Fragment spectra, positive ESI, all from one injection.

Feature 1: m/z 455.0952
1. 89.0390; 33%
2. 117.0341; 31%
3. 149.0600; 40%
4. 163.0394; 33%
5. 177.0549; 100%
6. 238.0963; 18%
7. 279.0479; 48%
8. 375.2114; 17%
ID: [M+Na]+ of C21H20O10; best candidate, uncertain: Cimicifugic acid F, COc1ccc(C=CC(=O)OC(C(=O)O)C(O)(Cc2ccc(O)cc2)C(=O)O)cc1O. Likely class: Cinnamic acids and derivatives.
Fragment ions: 89.0390 C7H5+; 117.0341 C8H5O+; 149.0600 C9H9O2+; 163.0394 C9H7O3+; 177.0549 C10H9O3+; 238.0963 C14H15NaO2+•; 279.0479 C11H12NaO7+
Structure candidates for C21H20O10 [M+Na]+, most likely first: Cimicifugic acid F, COc1ccc(C=CC(=O)OC(C(=O)O)C(O)(Cc2ccc(O)cc2)C(=O)O)cc1O (52%); Cimicifugic acid E, COc1cc(C=CC(=O)OC(C(=O)O)C(O)(Cc2ccc(O)cc2)C(=O)O)ccc1O (7%); something else (41%)

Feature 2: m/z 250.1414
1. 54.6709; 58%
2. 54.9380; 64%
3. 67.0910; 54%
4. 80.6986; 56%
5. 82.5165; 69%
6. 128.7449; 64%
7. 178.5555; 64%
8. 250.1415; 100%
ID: Composition C12H21NNaO3+; not identified further. Another ion of the same compound would help confirm this. Much of the strong signal is not assigned to this ion.

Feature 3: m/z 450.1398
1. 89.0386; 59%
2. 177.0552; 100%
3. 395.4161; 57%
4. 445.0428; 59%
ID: Likely formula C21H20O10 ([M+NH4]+, ion C21H24NO10+). Likely class: Cinnamic acids and derivatives. Another ion of the same compound would help confirm this.
Fragment ions: 89.0386 C7H5+; 177.0552 C10H9O3+

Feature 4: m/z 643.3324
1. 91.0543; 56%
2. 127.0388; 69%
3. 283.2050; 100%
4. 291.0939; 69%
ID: Best ion formula, uncertain: C32H51O13+.
Fragment ions: 91.0543 C7H7+; 127.0388 C6H7O3+; 283.2050 C20H27O+
Structure candidates for C32H50O13 [M+H]+, most likely first: Virescenoside R1, C=CC1(C)C=C2C=CC3C(C)(CC(O)C(O)C3(C)COC3OC(COC4OC(CO)C(O)C(O)C4O)C(O)C(O)C3O)C2CC1 (12%); something else (88%)

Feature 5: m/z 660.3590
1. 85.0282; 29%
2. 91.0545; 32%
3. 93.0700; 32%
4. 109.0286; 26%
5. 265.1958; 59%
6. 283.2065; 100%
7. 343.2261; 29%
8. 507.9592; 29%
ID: Best ion formula, uncertain: C32H54NO13+.
Fragment ions: 85.0282 C4H5O2+; 91.0545 C7H7+; 93.0700 C7H9+; 109.0286 C6H5O2+; 265.1958 C20H25+; 283.2065 C20H27O+; 343.2261 C22H31O3+
Structure candidates for C32H50O13 [M+NH4]+, most likely first: Virescenoside R1, C=CC1(C)C=C2C=CC3C(C)(CC(O)C(O)C3(C)COC3OC(COC4OC(CO)C(O)C(O)C4O)C(O)C(O)C3O)C2CC1 (11%); something else (89%)

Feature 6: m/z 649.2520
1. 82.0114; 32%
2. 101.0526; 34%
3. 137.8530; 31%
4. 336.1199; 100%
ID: Likely feruloyltyramine, COc1cc(C=CC(=O)NCCc2ccc(O)cc2)ccc1O (C18H19NO4, [2M+Na]+). Likely class: Phenols. Another ion of the same compound would help confirm this.
Fragment ions: 336.1199 C18H19NNaO4+

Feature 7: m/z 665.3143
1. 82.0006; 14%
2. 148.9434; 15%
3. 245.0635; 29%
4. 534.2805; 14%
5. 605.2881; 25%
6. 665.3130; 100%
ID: Best ion formula, uncertain: C32H50NaO13+. Another ion of the same compound would help confirm this.

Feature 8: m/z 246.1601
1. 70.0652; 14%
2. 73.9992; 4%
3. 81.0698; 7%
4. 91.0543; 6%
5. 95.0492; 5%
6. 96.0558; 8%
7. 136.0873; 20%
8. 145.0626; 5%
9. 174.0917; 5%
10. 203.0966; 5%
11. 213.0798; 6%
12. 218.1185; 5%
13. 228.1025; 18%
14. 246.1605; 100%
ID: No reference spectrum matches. Formula: undetermined. Small ions: 136.0873 C7H10N3+, 96.0558 C4H6N3+, 95.0492 C6H7O+, 91.0543 C7H7+, 81.0698 C6H9+, 70.0652 C4H8N+. Commonly read as 91.0543 (benzyl or tropylium), 70.0652 (proline immonium), though other structures fit.
